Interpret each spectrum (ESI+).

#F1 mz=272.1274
m/z 115.053 | 28% [C9H7+]; 135.043 | 48% [C8H7O2+]; 137.080 | 14%; 143.049 | 47% [C10H7O+]; 146.024 | 9%; 159.047 | 9%; 165.000 | 11%; 171.043 | 35% [C11H7O2+]; 171.070 | 15%; 173.061 | 9% [C11H9O2+ (loss of C5H9NO)]; 174.064 | 8%; 183.174 | 9%; 201.054 | 100% [C12H9O3+ (loss of C4H9N)]; 201.089 | 11%; 222.150 | 13%; 231.154 | 9%; 270.282 | 12%; 272.124 | 10%
Call: Tentatively Piperyline, O=C(C=CC=Cc1ccc2c(c1)OCO2)N1CCCC1 (C16H17NO3, [M+H]+). Class: Benzodioxoles. (p = 0.58). Retention time: 414 s.
Ranked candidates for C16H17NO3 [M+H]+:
  58% Piperyline, O=C(C=CC=Cc1ccc2c(c1)OCO2)N1CCCC1
  42% something else

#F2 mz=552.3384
m/z 159.117 | 22% [C12H15+]; 175.149 | 19% [C13H19+]; 201.163 | 43% [C15H21+]; 215.181 | 37% [C16H23+]; 255.213 | 32%; 395.226 | 100% [C22H35O4S+]; 395.295 | 42%; 396.228 | 32%; 413.240 | 85% [C22H37O5S+]; 431.248 | 27%; 493.196 | 79%; 494.198 | 32%; 511.205 | 79%; 512.207 | 31%; 516.317 | 50% [C30H46NO4S+ (loss of 2 H2O)]; 517.319 | 36%; 529.217 | 54%; 534.328 | 33% [C30H48NO5S+ (loss of H2O)]
Call: Ion formula probably C30H50NO6S+. A better scan would help confirm this. (p = 0.86). Retention time: 429 s.

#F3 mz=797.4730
m/z 141.019 | 52% [C6H5O4+]; 145.051 | 14% [C6H9O4+]; 149.135 | 24% [C11H17+]; 163.061 | 47% [C6H11O5+]; 163.150 | 12% [C12H19+]; 175.150 | 12% [C13H19+]; 189.165 | 12% [C14H21+]; 203.181 | 25% [C15H23+]; 207.174 | 11% [C14H23O+]; 217.198 | 25% [C16H25+]; 219.179 | 18%; 229.195 | 13% [C17H25+]; 247.205 | 21% [C17H27O+]; 383.334 | 15% [C27H43O+]; 423.366 | 100% [C30H47O+]; 424.366 | 38%; 441.376 | 77% [C30H49O2+]; 442.378 | 33%
Call: Tentatively Soyasaponin III, CC1(C)CC(O)C2(C)CCC3(C)C(=CCC4C5(C)CCC(OC6OC(C(=O)O)C(O)C(O)C6OC6OC(CO)C(O)C(O)C6O)C(C)(CO)C5CCC43C)C2C1 or a related isomer (C42H68O14, [M+H]+). (p = 0.51). Retention time: 445 s.
Ranked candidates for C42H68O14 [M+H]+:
  25% Soyasaponin III, CC1(C)CC(O)C2(C)CCC3(C)C(=CCC4C5(C)CCC(OC6OC(C(=O)O)C(O)C(O)C6OC6OC(CO)C(O)C(O)C6O)C(C)(CO)C5CCC43C)C2C1
  4% CC1(C)CCC2(CO)C(O)CC3(C)C(=CCC4C5(C)CCC(OC6OC(C(=O)O)C(O)C(OC7OC(CO)C(O)C(O)C7O)C6O)C(C)(C)C5CCC43C)C2C1
  71% something else

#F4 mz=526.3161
m/z 119.086 | 27% [C9H11+]; 131.088 | 27% [C10H11+]; 147.120 | 28%; 154.050 | 27% [C7H8NO3+]; 159.115 | 39%; 161.131 | 39%; 173.131 | 29% [C13H17+]; 177.126 | 26% [C12H17O+]; 187.148 | 35% [C14H19+]; 199.150 | 36% [C15H19+]; 213.161 | 43%; 218.080 | 55%; 227.136 | 27%; 227.175 | 37%; 236.092 | 79% [C12H14NO4+]; 283.241 | 27% [C21H31+]; 337.252 | 100% [C24H33O+]; 490.292 | 58% [C31H40NO4+ (loss of 2 H2O)]
Call: Ion formula probably C31H44NO6+. This ion alone may not settle the call. (p = 0.87). Retention time: 418 s.

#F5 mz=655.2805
m/z 102.068 | 5%; 124.077 | 7% [C7H10NO+]; 125.085 | 5%; 131.053 | 5%; 131.087 | 5% [C10H11+]; 133.087 | 7%; 139.103 | 6%; 146.092 | 5% [C5H12N3O2+]; 186.089 | 5%; 209.170 | 5%; 221.140 | 9%; 283.098 | 5%; 291.161 | 6%; 355.264 | 10%; 373.275 | 6%; 431.278 | 31%; 653.375 | 8%; 655.282 | 100% [C34H40N4NaO8+ (precursor)]
Call: Ion formula probably C34H40N4NaO8+. This ion alone may not settle the call. (p = 0.55). Retention time: 425 s.

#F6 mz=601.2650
m/z 151.075 | 6% [C9H11O2+]; 166.084 | 6%; 180.099 | 7% [C5H14N3O4+]; 201.131 | 4%; 243.112 | 8%; 246.974 | 4%; 271.143 | 6%; 272.149 | 4%; 285.124 | 27% [C16H17N2O3+]; 286.124 | 8% [C20H16NO+]; 289.153 | 5%; 299.139 | 100%; 300.142 | 19%; 301.152 | 5% [C12H21N4O5+]; 303.132 | 13%; 448.248 | 4%; 480.126 | 5%; 544.343 | 8%
Call: Likely formula C33H36N4O7 ([M+H]+, ion C33H37N4O7+). Class: Tetrapyrroles and derivatives. (p = 0.87). Retention time: 399 s.

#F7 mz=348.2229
m/z 97.101 | 25% [C7H13+]; 98.069 | 19%; 107.087 | 32% [C8H11+]; 109.103 | 23% [C8H13+]; 111.117 | 26% [C8H15+]; 121.102 | 45% [C9H13+]; 123.117 | 15% [C9H15+]; 125.097 | 35% [C8H13O+]; 135.118 | 91% [C10H15+]; 139.114 | 51% [C9H15O+]; 145.103 | 15%; 149.132 | 25% [C11H17+]; 153.128 | 37% [C10H17O+]; 191.181 | 100% [C14H23+]; 199.151 | 39%; 209.192 | 89% [C14H25O+]; 227.200 | 27% [C14H27O2+]; 242.195 | 25% [C14H28NS+]
Call: Ion formula probably C17H34NO4S+. (p = 0.80). Retention time: 450 s.

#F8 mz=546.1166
m/z 161.130 | 13%; 180.104 | 11%; 185.134 | 11%; 319.244 | 16%; 331.071 | 25% [C19H11N2O4+]; 337.254 | 13%; 341.253 | 12%; 347.073 | 14%; 349.082 | 14% [C19H13N2O5+]; 456.084 | 11% [C24H14N3O7+ (loss of C3H6O3)]; 490.301 | 23%; 492.083 | 46% [C27H14N3O7+ (loss of 3 H2O)]; 493.089 | 13% [C24H17N2O10+ (loss of C3H3N)]; 510.093 | 100% [C27H16N3O8+ (loss of 2 H2O)]; 511.098 | 28%; 528.104 | 66% [C27H18N3O9+ (loss of H2O)]; 529.109 | 26%; 546.116 | 36% [C27H20N3O10+ (precursor)]
Call: Ion formula probably C27H20N3O10+. (p = 0.52). Retention time: 431 s.

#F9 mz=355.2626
m/z 105.069 | 43% [C8H9+]; 107.086 | 22% [C8H11+]; 117.070 | 22% [C9H9+]; 119.085 | 24% [C9H11+]; 121.101 | 30% [C9H13+]; 131.088 | 19% [C10H11+]; 133.101 | 37% [C10H13+]; 135.116 | 37% [C10H15+]; 145.099 | 74%; 146.106 | 20%; 147.117 | 46% [C11H15+]; 159.115 | 100%; 161.133 | 30% [C12H17+]; 173.133 | 26% [C13H17+]; 181.125 | 17% [C11H17O2+]; 199.147 | 60% [C15H19+]; 213.163 | 21% [C16H21+]; 355.262 | 45% [C24H35O2+ (precursor)]
Call: Ion formula probably C24H35O2+. Class: Steroids and steroid derivatives. (p = 0.84). Retention time: 407 s.

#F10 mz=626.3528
m/z 158.080 | 15% [C7H12NO3+]; 159.117 | 7% [C12H15+]; 161.132 | 9% [C12H17+]; 175.148 | 9% [C13H19+]; 180.100 | 8%; 201.164 | 22% [C15H21+]; 202.166 | 10%; 215.178 | 9% [C16H23+]; 238.142 | 7%; 239.178 | 7% [C18H23+]; 321.258 | 7% [C24H33+]; 339.268 | 29% [C24H35O+]; 414.300 | 100% [C26H40NO3+]; 415.301 | 42%; 432.307 | 7%; 490.296 | 7% [C31H40NO4+]; 623.031 | 34%; 624.037 | 9%
Call: Tentatively Glycochenodeoxycholic acid 3-glucuronide, CC(CCC(=O)NCC(=O)O)C1CCC2C3C(O)CC4CC(OC5OC(C(=O)O)C(O)C(O)C5O)CCC4(C)C3CCC12C or a related isomer (C32H51NO11, [M+H]+). Class: Steroids and steroid derivatives. (p = 0.52). Retention time: 404 s.
Ranked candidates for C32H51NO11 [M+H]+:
  43% Glycochenodeoxycholic acid 3-glucuronide, CC(CCC(=O)NCC(=O)O)C1CCC2C3C(O)CC4CC(OC5OC(C(=O)O)C(O)C(O)C5O)CCC4(C)C3CCC12C
  5% CC(CCC(=O)NCC(=O)O)C1CCC2C3CCC4CC(OC5OC(C(=O)O)C(O)C(O)C5O)CCC4(C)C3CC(O)C12C (in silico)
  52% something else

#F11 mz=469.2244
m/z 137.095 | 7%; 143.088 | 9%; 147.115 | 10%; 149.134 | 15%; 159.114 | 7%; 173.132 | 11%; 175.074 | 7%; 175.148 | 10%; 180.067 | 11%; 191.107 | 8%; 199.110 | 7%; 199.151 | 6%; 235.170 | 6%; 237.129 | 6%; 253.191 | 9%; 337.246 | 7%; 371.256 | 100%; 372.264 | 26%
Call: Fragments with one fitting formula: 149.134 C11H17+. No confident formula. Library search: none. Retention time: 401 s.

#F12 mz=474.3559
m/z 107.087 | 23% [C8H11+]; 123.117 | 23% [C9H15+]; 139.108 | 23%; 148.039 | 24% [C8H6NO2+]; 159.117 | 28% [C12H15+]; 161.134 | 36% [C12H17+]; 162.130 | 27% [C11H16N+]; 189.090 | 27% [C12H13O2+]; 215.140 | 23%; 222.063 | 27%; 233.189 | 31% [C16H25O+]; 256.210 | 25%; 273.220 | 100% [C19H29O+]; 274.224 | 31%; 317.204 | 27%; 385.312 | 27% [C26H41O2+ (loss of C3H7NO2)]; 414.334 | 87% [C27H44NO2+ (loss of C2H4O2)]; 472.249 | 37%
Call: The ion is C29H48NO4+. Class: Steroids and steroid derivatives. A better scan would help confirm this. (p = 0.90). Retention time: 410 s.

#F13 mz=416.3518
m/z 133.101 | 3% [C10H13+]; 147.117 | 4% [C11H15+]; 159.117 | 4% [C12H15+]; 161.132 | 23% [C12H17+]; 162.136 | 3%; 184.115 | 6%; 224.109 | 3%; 230.120 | 18%; 231.123 | 3%; 242.120 | 10%; 255.210 | 12% [C19H27+]; 256.213 | 3%; 273.221 | 18% [C19H29O+]; 274.224 | 3%; 288.126 | 6%; 398.342 | 15% [C27H44NO+ (loss of H2O)]; 399.344 | 4%; 416.352 | 100% [C27H46NO2+ (precursor)]
Call: Tentatively Tomatidine, CC1CCC2(NC1)OC1CC3C4CCC5CC(O)CCC5(C)C4CCC3(C)C1C2C (C27H45NO2, [M+H]+). Class: Steroids and steroid derivatives. (p = 0.68). Retention time: 406 s.
Ranked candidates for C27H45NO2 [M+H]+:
  68% Tomatidine, CC1CCC2(NC1)OC1CC3C4CCC5CC(O)CCC5(C)C4CCC3(C)C1C2C
  4% CC1=C(CCC(C)CN)OC2CC3C4CCC5CC(O)CCC5(C)C4CCC3(C)C12
  3% COC1CCC2C(CCC3C2CCC2(C)C3CC3OC4(CCC(C)CN4)C(C)C32)C1
  25% something else

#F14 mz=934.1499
m/z 116.071 | 60% [C5H10NO2+]; 130.061 | 11%; 130.089 | 11%; 136.075 | 28%; 143.120 | 11% [C7H15N2O+]; 159.089 | 11%; 171.111 | 14%; 173.133 | 12% [C13H17+]; 187.144 | 27% [C9H19N2O2+]; 229.153 | 33%; 230.163 | 12%; 237.124 | 100%; 238.128 | 29%; 265.120 | 19%; 284.164 | 13%; 289.154 | 12%; 291.169 | 16%; 385.158 | 12%
Call: Likely 3-Hydroxy-3-methylglutaryl-CoA, CC(O)(CC(=O)O)CC(=O)SCCNC(=O)CCNC(=O)C(O)C(C)(C)COP(=O)(O)OP(=O)(O)OCC1OC(n2cnc3c(N)ncnc32)C(O)C1OP(=O)(O)O or a close isomer (C27H44N7O20P3S, [M+Na]+). A better scan would help confirm this. (p = 0.74). Retention time: 399 s.
Ranked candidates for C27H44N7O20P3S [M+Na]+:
  40% 3-Hydroxy-3-methylglutaryl-CoA, CC(O)(CC(=O)O)CC(=O)SCCNC(=O)CCNC(=O)C(O)C(C)(C)COP(=O)(O)OP(=O)(O)OCC1OC(n2cnc3c(N)ncnc32)C(O)C1OP(=O)(O)O
  4% 3-Hydroxyadipyl-CoA, CC(C)(COP(=O)(O)OP(=O)(O)OCC1OC(n2cnc3c(N)ncnc32)C(O)C1OP(=O)(O)O)C(O)C(=O)NCCC(=O)NCCSC(=O)CC(O)CCC(=O)O
  56% something else

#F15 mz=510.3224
m/z 121.103 | 33% [C9H13+]; 135.116 | 50% [C10H15+]; 136.039 | 62% [C7H6NO2+]; 147.117 | 33% [C11H15+]; 149.132 | 45% [C11H17+]; 154.051 | 32% [C7H8NO3+]; 159.118 | 37% [C12H15+]; 161.134 | 49% [C12H17+]; 175.147 | 34% [C13H19+]; 177.127 | 60% [C12H17O+]; 201.164 | 46% [C15H21+]; 215.179 | 33% [C16H23+]; 218.080 | 62% [C12H12NO3+]; 236.092 | 100% [C12H14NO4+]; 321.255 | 45%; 339.268 | 56% [C24H35O+]; 492.313 | 65% [C31H42NO4+ (loss of H2O)]; 493.316 | 34%
Call: Ion formula probably C31H44NO5+. (p = 0.70). Retention time: 421 s.
Ranked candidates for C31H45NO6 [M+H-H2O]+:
  20% CC(CCC(=O)Nc1ccc(O)c(C(=O)O)c1)C1CCC2C3CCC4CC(O)CCC4(C)C3CC(O)C12C (in silico)
  80% something else

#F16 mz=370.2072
m/z 95.087 | 35% [C7H11+]; 105.072 | 60% [C8H9+]; 107.087 | 32% [C8H11+]; 119.086 | 82% [C9H11+]; 133.102 | 100% [C10H13+]; 135.118 | 33% [C10H15+]; 145.102 | 68% [C11H13+]; 147.117 | 52% [C11H15+]; 157.103 | 33% [C12H13+]; 159.120 | 37% [C9H19S+]; 171.118 | 37% [C13H15+]; 173.133 | 32% [C13H17+]; 187.151 | 34% [C11H23S+]; 189.164 | 32% [C14H21+]; 211.152 | 47% [C13H23S+]; 213.167 | 70%; 247.171 | 38%; 355.264 | 87%
Call: Ion formula probably C19H32NO4S+. A better scan would help confirm this. (p = 0.75). Retention time: 424 s.

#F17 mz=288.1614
m/z 107.053 | 5%; 107.086 | 6% [C8H11+]; 109.100 | 5% [C8H13+]; 112.079 | 9%; 113.969 | 4%; 125.058 | 6% [C7H9O2+]; 133.106 | 5%; 135.045 | 100% [C8H7O2+]; 136.048 | 7%; 138.093 | 37% [C8H12NO+]; 148.089 | 4%; 152.107 | 9% [C9H14NO+]; 161.063 | 7%; 190.094 | 5%; 207.125 | 4%; 211.066 | 4%; 241.108 | 5%; 288.164 | 10% [C17H22NO3+ (precursor)]
Call: Tentatively Piperanine, O=C(C=CCCc1ccc2c(c1)OCO2)N1CCCCC1 (C17H21NO3, [M+H]+). Class: Benzodioxoles. (p = 0.58). Retention time: 445 s.
Ranked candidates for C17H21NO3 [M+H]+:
  58% Piperanine, O=C(C=CCCc1ccc2c(c1)OCO2)N1CCCCC1
  42% something else

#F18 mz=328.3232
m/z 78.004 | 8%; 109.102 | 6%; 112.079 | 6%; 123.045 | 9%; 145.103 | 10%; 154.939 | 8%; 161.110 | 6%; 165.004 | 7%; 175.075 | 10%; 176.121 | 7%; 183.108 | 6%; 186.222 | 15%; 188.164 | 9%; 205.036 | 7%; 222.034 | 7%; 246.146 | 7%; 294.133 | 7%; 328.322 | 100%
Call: The ion is C20H42NO2+. A better scan would help confirm this. Retention time: 444 s.

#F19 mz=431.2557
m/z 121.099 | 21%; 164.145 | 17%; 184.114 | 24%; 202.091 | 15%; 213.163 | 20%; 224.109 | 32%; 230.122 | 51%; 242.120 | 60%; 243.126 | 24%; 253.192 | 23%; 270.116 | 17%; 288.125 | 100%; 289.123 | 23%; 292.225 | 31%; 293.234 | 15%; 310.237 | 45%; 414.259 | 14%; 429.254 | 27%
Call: Fragments with one fitting formula: 164.145 C11H18N+. No confident formula. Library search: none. Retention time: 398 s.

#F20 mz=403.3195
m/z 145.100 | 39% [C11H13+]; 147.117 | 33% [C11H15+]; 157.100 | 22%; 159.116 | 35% [C12H15+]; 161.132 | 37% [C12H17+]; 171.117 | 27% [C13H15+]; 199.149 | 32% [C15H19+]; 201.164 | 21% [C15H21+]; 213.163 | 40% [C16H21+]; 215.179 | 21% [C16H23+]; 227.177 | 21%; 241.194 | 24% [C18H25+]; 253.195 | 30%; 255.209 | 32% [C19H27+]; 281.224 | 22%; 367.297 | 27% [C26H39O+ (loss of 2 H2O)]; 385.309 | 100% [C26H41O2+ (loss of H2O)]; 386.311 | 29%
Call: The ion is C26H43O3+. A better scan would help confirm this. (p = 0.97). Retention time: 413 s.
Ranked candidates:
  18% CC(CCC(O)CCO)C1CCC2C3C(O)CC4CC(O)CCC4(C)C3CC(O)C12C as [M+H-2H2O]+
  5% C=C1C(O)CC(=CC=C2CCCC3(C)C2CCC3C(C)CCCC(C)O)CC1O as [M+H]+
  77% something else

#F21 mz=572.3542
m/z 120.080 | 25%; 131.085 | 18% [C10H11+]; 136.074 | 52%; 159.117 | 25% [C12H15+]; 161.135 | 19% [C12H17+]; 163.111 | 26% [C11H15O+]; 165.054 | 25% [C9H9O3+]; 182.080 | 100% [C9H12NO3+]; 199.149 | 23% [C15H19+]; 209.129 | 40%; 213.164 | 38% [C16H21+]; 227.144 | 33% [C16H19O+]; 264.124 | 22% [C14H18NO4+]; 319.243 | 41% [C24H31+]; 337.252 | 93% [C24H33O+]; 412.199 | 18%; 518.323 | 36% [C33H44NO4+ (loss of 3 H2O)]; 519.324 | 28%
Call: Tentatively Tyr-CA, CC(CCC(=O)NC(Cc1ccc(O)cc1)C(=O)O)C1CCC2C3C(O)CC4CC(O)CCC4(C)C3CC(O)C12C or a related isomer (C33H49NO7, [M+H]+). A better scan would help confirm this. (p = 0.64). Retention time: 410 s.
Ranked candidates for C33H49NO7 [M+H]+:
  35% Tyr-CA, CC(CCC(=O)NC(Cc1ccc(O)cc1)C(=O)O)C1CCC2C3C(O)CC4CC(O)CCC4(C)C3CC(O)C12C
  65% something else

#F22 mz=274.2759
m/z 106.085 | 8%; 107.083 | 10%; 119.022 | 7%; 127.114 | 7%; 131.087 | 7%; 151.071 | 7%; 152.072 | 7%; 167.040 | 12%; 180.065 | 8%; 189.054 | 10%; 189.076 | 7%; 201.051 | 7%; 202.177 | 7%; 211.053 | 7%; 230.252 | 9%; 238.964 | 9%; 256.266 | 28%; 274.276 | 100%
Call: Ion formula probably C16H36NO2+. Retention time: 426 s.

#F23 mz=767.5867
m/z 145.101 | 7% [C11H13+]; 163.064 | 8%; 163.149 | 11% [C12H19+]; 175.148 | 16% [C13H19+]; 180.100 | 8%; 181.123 | 8% [C11H17O2+]; 193.123 | 8% [C12H17O2+]; 207.141 | 7%; 215.182 | 17% [C16H23+]; 229.201 | 6%; 243.211 | 13% [C18H27+]; 357.281 | 100% [C24H37O2+]; 358.284 | 16%; 359.316 | 11% [C21H43O4+]; 395.240 | 7% [C29H31O+]; 441.247 | 7%; 529.216 | 8%; 620.036 | 6%
Call: Tentatively CC(CCC(=O)OC1CCC2(C)C(CCC3C2CC(O)C2(C)C(C(C)CCC(=O)O)CCC32)C1)C1CCC2C3CCC4CC(O)CCC4(C)C3CC(O)C12C or a related isomer (C48H78O7, [M+H]+). Class: Steroids and steroid derivatives. (p = 0.50). Retention time: 442 s.

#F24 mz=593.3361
m/z 124.076 | 6% [C7H10NO+]; 164.073 | 2%; 180.103 | 100% [C10H14NO2+]; 181.106 | 13%; 201.165 | 2%; 303.172 | 45% [C17H23N2O3+]; 304.176 | 12%; 305.182 | 2%; 343.166 | 15%; 344.173 | 10%; 345.180 | 3%; 468.253 | 9%; 469.255 | 3%; 470.268 | 2%; 529.218 | 2%; 591.385 | 2%
Call: Tentatively Urobilinogen, CCC1=C(C)C(Cc2[nH]c(Cc3[nH]c(CC4NC(=O)C(C)=C4CC)c(C)c3CCC(=O)O)c(CCC(=O)O)c2C)NC1=O (C33H44N4O6, [M+H]+). Class: Tetrapyrroles and derivatives. (p = 0.64). Retention time: 445 s.
Ranked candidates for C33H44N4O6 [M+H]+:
  64% Urobilinogen, CCC1=C(C)C(Cc2[nH]c(Cc3[nH]c(CC4NC(=O)C(C)=C4CC)c(C)c3CCC(=O)O)c(CCC(=O)O)c2C)NC1=O
  6% CCC1=C(C)C(Cc2[nH]c(Cc3[nH]c(CC4NC(=O)C(CC)=C4C)c(C)c3CCC(=O)O)c(CCC(=O)O)c2C)NC1=O
  30% something else

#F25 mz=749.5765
m/z 120.078 | 12%; 129.105 | 12%; 135.119 | 17% [C10H15+]; 175.150 | 17% [C13H19+]; 180.102 | 21%; 193.124 | 15% [C12H17O2+]; 206.082 | 19%; 215.176 | 19%; 238.055 | 13%; 241.212 | 12%; 250.182 | 12%; 289.161 | 13% [C21H21O+]; 344.101 | 12%; 357.278 | 100% [C24H37O2+]; 358.285 | 58%; 375.075 | 14%; 471.364 | 13%; 548.351 | 12%
Call: Ion formula probably C48H77O6+. A better scan would help confirm this. (p = 0.78). Retention time: 443 s.

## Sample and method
The study covers: Homo sapiens, Rattus norvegicus
Acquired on: maXis
Preparation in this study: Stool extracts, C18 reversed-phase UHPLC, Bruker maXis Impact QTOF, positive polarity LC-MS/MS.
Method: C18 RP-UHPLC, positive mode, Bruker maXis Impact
Material: stool
Project: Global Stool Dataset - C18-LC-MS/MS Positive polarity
Keywords: Stool
Repository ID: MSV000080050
